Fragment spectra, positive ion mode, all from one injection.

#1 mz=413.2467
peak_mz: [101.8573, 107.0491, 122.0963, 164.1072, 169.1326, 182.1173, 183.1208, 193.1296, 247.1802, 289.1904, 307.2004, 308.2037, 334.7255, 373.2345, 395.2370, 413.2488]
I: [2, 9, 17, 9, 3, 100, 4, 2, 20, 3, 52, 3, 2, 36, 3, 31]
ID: Small ions: 164.1072 C10H14NO+, 122.0963 C8H12N+, 107.0491 C7H7O+. Elutes at 3.3 min.

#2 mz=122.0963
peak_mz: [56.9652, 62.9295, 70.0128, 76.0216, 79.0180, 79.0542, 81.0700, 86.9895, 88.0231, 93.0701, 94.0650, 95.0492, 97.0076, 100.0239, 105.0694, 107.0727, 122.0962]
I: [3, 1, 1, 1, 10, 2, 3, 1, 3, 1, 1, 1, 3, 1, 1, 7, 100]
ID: C8H12N+; most likely C8H11N as [M+H]+. No structure assigned. Elutes at 3.2 min.

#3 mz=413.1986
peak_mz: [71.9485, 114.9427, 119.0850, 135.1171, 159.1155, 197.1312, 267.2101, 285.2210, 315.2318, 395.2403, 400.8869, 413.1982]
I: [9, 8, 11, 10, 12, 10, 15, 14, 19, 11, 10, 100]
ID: Tentative composition C21H33O6S+. A better scan would help confirm this. (p = 0.69). Elutes at 3.0 min.
Ranked candidates for C21H32O6S [M+H]+: CC12CCC(OS(=O)(=O)O)CC1=CCC1C2CCC2(C)C(C(=O)CO)CCC12: 11%; CC(=O)C1CCC2C3CCC4CC(O)CC5(OS(=O)(=O)O5)C4(C)C3CCC12C: 3%; CC(=O)C1CCC2C3CC(=O)C4CC(OS(=O)(=O)O)CCC4(C)C3CCC12C: 3%; something else: 83%
Peak assignments: 413.1982 C21H33O6S+ (precursor); 315.2318 C21H31O2+ loss of H2O4S; 285.2210 C20H29O+; 267.2101 C20H27+; 197.1312 C15H17+; 135.1171 C10H15+; 119.0850 C9H11+

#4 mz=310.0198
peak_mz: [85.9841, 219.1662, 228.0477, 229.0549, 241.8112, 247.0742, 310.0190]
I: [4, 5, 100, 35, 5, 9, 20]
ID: Tentative composition C13H12NO4S2+. (p = 0.69). Elutes at 3.1 min.
Peak assignments: 310.0190 C13H12NO4S2+ (precursor); 229.0549 C13H11NOS+•; 228.0477 C13H10NOS+ loss of H2O3S

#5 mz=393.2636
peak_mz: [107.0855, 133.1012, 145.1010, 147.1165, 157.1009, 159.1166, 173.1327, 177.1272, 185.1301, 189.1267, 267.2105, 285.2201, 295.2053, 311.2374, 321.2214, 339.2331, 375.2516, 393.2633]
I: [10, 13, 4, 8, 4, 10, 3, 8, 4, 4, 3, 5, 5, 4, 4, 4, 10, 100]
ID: Tentative composition C23H37O5+. (p = 0.67). Elutes at 3.1 min.
Ranked candidates for C23H36O5 [M+H]+: CC1=C2C(O)C(=O)C3(C)C(C)CC4OCC4(C)C3C(C)C(O)(CC1O)C2(C)C: 6%; CC1=C2C(O)C(=O)C3(C)C(O)CC4OCC4(C)C3C(C)C(O)(CC1C)C2(C)C: 6%; CC1=C2C(C)C(=O)C3(C)C(C)CC4OCC4(O)C3C(O)C(O)(CC1C)C2(C)C: 3%; CC1=C2C(C)C(=O)C3(C)C(O)CC4OCC4(C)C3C(C)C(O)(CC1O)C2(C)C: 3%; something else: 82%
Peak assignments: 393.2633 C23H37O5+ (precursor); 375.2516 C23H35O4+ loss of H2O; 321.2214 C23H29O+ loss of H8O4; 311.2374 C22H31O+ loss of CH6O4; 295.2053 C21H27O+ loss of C2H10O4; 285.2201 C20H29O+; 267.2105 C20H27+; 189.1267 C13H17O+; 177.1272 C12H17O+; 173.1327 C13H17+; 159.1166 C12H15+; 157.1009 C12H13+; 147.1165 C11H15+; 145.1010 C11H13+; 133.1012 C10H13+; 107.0855 C8H11+

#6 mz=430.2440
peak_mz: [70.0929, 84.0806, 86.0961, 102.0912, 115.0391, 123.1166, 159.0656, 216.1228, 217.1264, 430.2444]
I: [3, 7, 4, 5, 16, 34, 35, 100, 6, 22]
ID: [M+H]+ of C21H35NO8, probably COC(=O)CCC(=O)OCCN1C(C)(C)CC(OC(=O)CCC(=O)OC)CC1(C)C. Likely class: Carboxylic acids and derivatives. (p = 0.77). Elutes at 3.1 min.
Ranked candidates for C21H35NO8 [M+H]+: COC(=O)CCC(=O)OCCN1C(C)(C)CC(OC(=O)CCC(=O)OC)CC1(C)C: 77%; something else: 23%
Peak assignments: 430.2444 C21H36NO8+ (precursor); 216.1228 C10H18NO4+; 159.0656 C7H11O4+ (piece *CCOC(=O)CCC(=O)OC); 123.1166 C9H15+; 115.0391 C5H7O3+ (piece *C(=O)CCC(=O)OC); 102.0912 C5H12NO+; 84.0806 C5H10N+ tetrahydropyridinium (piperidine type)

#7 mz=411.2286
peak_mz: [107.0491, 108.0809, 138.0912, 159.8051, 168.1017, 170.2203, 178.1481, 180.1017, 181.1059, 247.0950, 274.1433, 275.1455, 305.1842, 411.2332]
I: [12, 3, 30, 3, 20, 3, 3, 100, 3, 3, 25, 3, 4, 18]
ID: C24H31N2O4+; most likely C24H30N2O4 as [M+H]+. No structure assigned. (p = 0.88). Elutes at 3.1 min.
Peak assignments: 274.1433 C16H20NO3+; 180.1017 C10H14NO2+; 168.1017 C9H14NO2+; 138.0912 C8H12NO+; 107.0491 C7H7O+

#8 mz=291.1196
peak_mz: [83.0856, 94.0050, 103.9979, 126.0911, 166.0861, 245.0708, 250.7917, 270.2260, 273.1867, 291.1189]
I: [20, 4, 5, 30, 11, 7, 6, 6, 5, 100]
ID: Tentative composition C14H20NaO5+. A better scan would help confirm this. Elutes at 3.3 min.

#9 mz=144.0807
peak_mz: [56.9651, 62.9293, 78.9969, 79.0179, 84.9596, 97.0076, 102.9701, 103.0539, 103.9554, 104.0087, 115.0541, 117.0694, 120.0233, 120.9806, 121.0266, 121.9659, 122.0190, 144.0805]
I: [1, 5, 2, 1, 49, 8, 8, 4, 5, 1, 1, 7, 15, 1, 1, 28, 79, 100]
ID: Tentative composition C10H10N+. This ion alone may not settle the call. Some main peaks are unassigned, so the spectrum may be mixed. Elutes at 3.2 min.

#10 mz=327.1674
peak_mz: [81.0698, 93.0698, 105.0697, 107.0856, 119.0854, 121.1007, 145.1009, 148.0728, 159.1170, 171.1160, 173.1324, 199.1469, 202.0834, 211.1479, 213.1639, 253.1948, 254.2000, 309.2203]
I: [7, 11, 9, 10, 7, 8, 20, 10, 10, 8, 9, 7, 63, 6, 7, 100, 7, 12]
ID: Composition C17H24N2NaO3+; not identified further. A better scan would help confirm this. Elutes at 3.3 min.

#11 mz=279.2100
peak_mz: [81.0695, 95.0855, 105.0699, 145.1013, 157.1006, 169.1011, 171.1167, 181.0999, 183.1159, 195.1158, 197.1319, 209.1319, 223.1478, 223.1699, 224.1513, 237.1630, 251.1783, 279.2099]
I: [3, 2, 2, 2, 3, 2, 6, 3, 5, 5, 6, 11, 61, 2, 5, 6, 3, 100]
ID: Losses from the precursor: C3H6 to 237.1630, C4H8 to 223.1478. Ranked ion formulas (unconfirmed): C21H27+ (score 0.85, explains 82%). Under C21H27+: fragment formulas: 251.1783 C19H23+, 237.1630 C18H21+, 223.1478 C17H19+, 209.1319 C16H17+, 197.1319 C15H17+, 195.1158 C15H15+, 183.1159 C14H15+, 181.0999 C14H13+, 171.1167 C13H15+, 157.1006 C12H13+, 81.0695 C6H9+. Elutes at 3.3 min.

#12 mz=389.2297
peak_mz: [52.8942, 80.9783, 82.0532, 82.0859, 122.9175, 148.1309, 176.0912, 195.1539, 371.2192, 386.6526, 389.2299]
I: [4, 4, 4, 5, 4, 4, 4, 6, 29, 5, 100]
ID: Composition C21H34NaO5+; not identified further. A better scan would help confirm this. Elutes at 3.2 min.

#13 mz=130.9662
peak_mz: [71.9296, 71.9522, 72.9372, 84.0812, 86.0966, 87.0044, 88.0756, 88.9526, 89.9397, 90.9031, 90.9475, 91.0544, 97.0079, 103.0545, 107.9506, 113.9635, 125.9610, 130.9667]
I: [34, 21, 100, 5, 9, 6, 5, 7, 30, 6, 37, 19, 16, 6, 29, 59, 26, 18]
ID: Likely inorganic or metal-containing ion. (p = 0.80). Elutes at 3.3 min.

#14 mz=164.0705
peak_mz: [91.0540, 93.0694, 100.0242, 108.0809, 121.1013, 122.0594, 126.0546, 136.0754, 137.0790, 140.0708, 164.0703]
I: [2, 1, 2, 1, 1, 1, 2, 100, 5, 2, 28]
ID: Tentative composition C9H10NO2+. A better scan would help confirm this. (p = 0.80). Elutes at 3.1 min.
Peak assignments: 164.0703 C9H10NO2+ (precursor); 136.0754 C8H10NO+ loss of CO

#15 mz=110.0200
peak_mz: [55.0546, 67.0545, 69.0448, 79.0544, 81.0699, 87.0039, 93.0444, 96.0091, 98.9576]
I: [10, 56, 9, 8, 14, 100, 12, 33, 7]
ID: Likely magnesium adduct ion: MgC2H4N3O+. A better scan would help confirm this. (p = 0.90). Elutes at 3.2 min.

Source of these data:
Organism: Rattus norvegicus
Acquired on: Q Exactive
Setting: site NY
Material: cecum
Extract: 50% MeOH
Method: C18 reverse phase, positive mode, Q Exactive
Data set: CMI - SEED - Cecum Metabolomics
Tags: rat, cecum, SEED, CMI
